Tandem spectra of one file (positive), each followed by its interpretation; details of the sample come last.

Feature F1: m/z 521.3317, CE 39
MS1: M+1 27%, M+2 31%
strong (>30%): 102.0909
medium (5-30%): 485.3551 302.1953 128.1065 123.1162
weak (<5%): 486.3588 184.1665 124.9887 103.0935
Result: Mass differences fit HCl to 485.3551. Fragments with one fitting formula: 128.1065 C7H14NO+, 123.1162 C9H15+, 102.0909 C5H12NO+. Formula candidates: C26H50ClN2O6+ (score 0.26, explains 78%). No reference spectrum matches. Retention 5.5 min.

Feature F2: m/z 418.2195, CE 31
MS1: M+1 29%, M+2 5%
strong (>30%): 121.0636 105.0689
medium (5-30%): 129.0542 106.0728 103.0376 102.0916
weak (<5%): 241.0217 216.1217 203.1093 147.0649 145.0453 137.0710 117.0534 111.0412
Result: Ion C23H32NO6+, likely [M+NH4]+ of C23H28O6; structure open. Confidence 0.72. Retention 5.5 min.
Possible structures for C23H28O6 [M+NH4]+ (probability): Cc1ccc(C2OC(C(O)CO)C3OC(c4ccc(C)cc4)OC(C)C3O2)cc1 (in silico) (8%); Cc1ccc(C2COC3COC(c4ccc(C)cc4)OC3C(C(O)CO)O2)cc1 (4%); Cc1ccc(C2OC3COC(c4ccc(C)c(C)c4)OC3C(C(O)CO)O2)cc1 (4%); not listed (84%)
Peak formulas, by exact mass: 103.0376 C4H7O3+; 105.0689 C8H9+; 117.0534 C5H9O3+; 121.0636 C8H9O+; 129.0542 C6H9O3+; 147.0649 C6H11O4+

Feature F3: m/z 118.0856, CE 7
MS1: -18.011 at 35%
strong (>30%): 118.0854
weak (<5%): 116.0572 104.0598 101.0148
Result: Ion formula C5H12NO2+; adduct and structure open. Retention 5.5 min.

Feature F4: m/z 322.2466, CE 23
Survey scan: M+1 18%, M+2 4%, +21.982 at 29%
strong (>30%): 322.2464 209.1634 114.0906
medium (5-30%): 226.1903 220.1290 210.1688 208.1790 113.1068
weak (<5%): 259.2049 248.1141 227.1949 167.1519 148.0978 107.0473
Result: Best ion formula, uncertain: C18H32N3O2+. Confidence 0.83. Retention 5.5 min.
Peak formulas, by exact mass: 113.1068 C6H13N2+; 114.0906 C6H12NO+; 208.1790 C12H22N3+; 209.1634 C12H21N2O+; 226.1903 C12H24N3O+ (C6H8O lost); 322.2464 C18H32N3O2+ (precursor)

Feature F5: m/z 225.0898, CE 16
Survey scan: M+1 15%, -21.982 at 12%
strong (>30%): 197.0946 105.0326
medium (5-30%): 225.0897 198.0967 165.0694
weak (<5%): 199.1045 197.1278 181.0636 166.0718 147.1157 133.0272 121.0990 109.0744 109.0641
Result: Tentatively methyl 2-hydroxy-2,2-diphenylacetate, COC(=O)C(O)(c1ccccc1)c1ccccc1 (C15H14O3, [M+H-H2O]+). Confidence 0.64. Retention 5.6 min.
Possible structures for C15H14O3 [M+H-H2O]+ (probability): methyl 2-hydroxy-2,2-diphenylacetate, COC(=O)C(O)(c1ccccc1)c1ccccc1 (64%); not listed (36%)
Peak formulas, by exact mass: 105.0326 C7H5O+; 109.0641 C7H9O+; 133.0272 C8H5O2+ (C7H8 lost); 165.0694 C13H9+ (C2H4O2 lost); 197.0946 C14H13O+ (CO lost); 225.0897 C15H13O2+ (precursor)

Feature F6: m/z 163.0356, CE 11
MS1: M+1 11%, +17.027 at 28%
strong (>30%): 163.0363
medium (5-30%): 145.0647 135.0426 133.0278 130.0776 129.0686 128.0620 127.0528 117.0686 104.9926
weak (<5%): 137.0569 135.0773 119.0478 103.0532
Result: No formula scored well. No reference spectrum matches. Retention 5.6 min.

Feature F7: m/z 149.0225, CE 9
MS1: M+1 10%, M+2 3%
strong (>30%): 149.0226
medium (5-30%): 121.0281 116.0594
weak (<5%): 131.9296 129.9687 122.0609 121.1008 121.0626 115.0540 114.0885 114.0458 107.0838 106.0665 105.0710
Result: Best ion formula, uncertain: C8H5O3+. Retention 5.6 min.

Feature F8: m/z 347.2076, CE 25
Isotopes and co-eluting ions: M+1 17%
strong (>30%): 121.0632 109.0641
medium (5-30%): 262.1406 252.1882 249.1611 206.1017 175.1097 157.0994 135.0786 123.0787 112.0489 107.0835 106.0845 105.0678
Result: Fragments with one fitting formula: 157.0994 C12H13+, 112.0489 C4H6N3O+. No formula scored well. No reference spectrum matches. Retention 5.6 min.

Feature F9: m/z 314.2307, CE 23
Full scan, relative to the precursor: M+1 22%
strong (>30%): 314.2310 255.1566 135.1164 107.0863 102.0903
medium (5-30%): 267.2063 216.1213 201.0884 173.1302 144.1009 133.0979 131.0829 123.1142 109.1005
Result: Best ion formula, uncertain: C17H32NO4+. Confidence 0.52. Retention 5.7 min.
Peak formulas, by exact mass: 102.0903 C5H12NO+; 109.1005 C8H13+; 135.1164 C10H15+; 144.1009 C7H14NO2+; 216.1213 C10H18NO4+ (C7H14 lost); 255.1566 C14H23O4+ (C3H9N lost); 314.2310 C17H32NO4+ (precursor)

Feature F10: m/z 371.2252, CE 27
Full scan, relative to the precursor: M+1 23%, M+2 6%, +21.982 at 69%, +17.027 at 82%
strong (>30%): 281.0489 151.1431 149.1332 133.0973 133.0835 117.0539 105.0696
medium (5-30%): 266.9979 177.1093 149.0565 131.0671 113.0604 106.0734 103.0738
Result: Best ion formula, uncertain: C16H35O9+. Some main peaks are unassigned, so the spectrum may be mixed. Retention 5.7 min.

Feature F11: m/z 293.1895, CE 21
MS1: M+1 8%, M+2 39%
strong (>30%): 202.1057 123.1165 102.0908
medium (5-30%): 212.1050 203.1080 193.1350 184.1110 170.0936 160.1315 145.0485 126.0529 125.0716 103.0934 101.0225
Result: Fragments with one fitting formula: 123.1165 C9H15+, 102.0908 C5H12NO+. No formula scored well. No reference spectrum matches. Retention 5.7 min.

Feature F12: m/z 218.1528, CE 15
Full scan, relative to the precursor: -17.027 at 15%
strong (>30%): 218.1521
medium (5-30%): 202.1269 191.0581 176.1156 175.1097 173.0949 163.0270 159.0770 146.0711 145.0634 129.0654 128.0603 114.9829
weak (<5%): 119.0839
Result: Ion formula C14H20NO+; adduct and structure open. Retention 5.7 min.

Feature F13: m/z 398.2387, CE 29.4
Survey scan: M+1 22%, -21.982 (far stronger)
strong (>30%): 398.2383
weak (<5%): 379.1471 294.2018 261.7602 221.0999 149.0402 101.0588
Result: Tentatively CC(C)(C)C(=O)Nc1cc(NC(=O)C(C)(C)C)cc(NC(=O)C(C)(C)C)c1 (C21H33N3O3, [M+Na]+). Class: Benzene and substituted derivatives. This ion alone may not settle the call. Confidence 0.61. Retention 5.8 min.
Peak formulas, by exact mass: 101.0588 C5H9O2+; 294.2018 C15H29NNaO3+; 398.2383 C21H33N3NaO3+ (precursor)

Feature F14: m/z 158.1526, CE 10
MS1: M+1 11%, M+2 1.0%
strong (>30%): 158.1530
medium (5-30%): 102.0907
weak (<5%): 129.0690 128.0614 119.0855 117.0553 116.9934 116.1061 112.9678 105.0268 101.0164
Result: Ion C9H20NO+, likely [M+H]+ of C9H19NO; structure open. This scan alone may not settle the call. Confidence 0.91. Retention 5.8 min.
Peak formulas, by exact mass: 102.0907 C5H12NO+ (C4H8 lost); 116.1061 C6H14NO+ (C3H6 lost); 158.1530 C9H20NO+ (precursor)

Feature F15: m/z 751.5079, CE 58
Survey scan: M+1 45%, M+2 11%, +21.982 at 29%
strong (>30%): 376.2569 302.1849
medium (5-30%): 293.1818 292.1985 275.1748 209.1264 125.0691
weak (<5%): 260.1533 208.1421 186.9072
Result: Best ion formula, uncertain: C42H67N6O6+. Class: Benzene and substituted derivatives. Confidence 0.81. Retention 5.8 min.
Peak formulas, by exact mass: 209.1264 C11H17N2O2+; 275.1748 C16H23N2O2+; 302.1849 C17H24N3O2+; 376.2569 C21H34N3O3+

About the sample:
Species: Homo sapiens
Mass spectrometer: Agilent 6550 QTOF
Method: RPLC positive mode
Material: follicular fluid
Sample: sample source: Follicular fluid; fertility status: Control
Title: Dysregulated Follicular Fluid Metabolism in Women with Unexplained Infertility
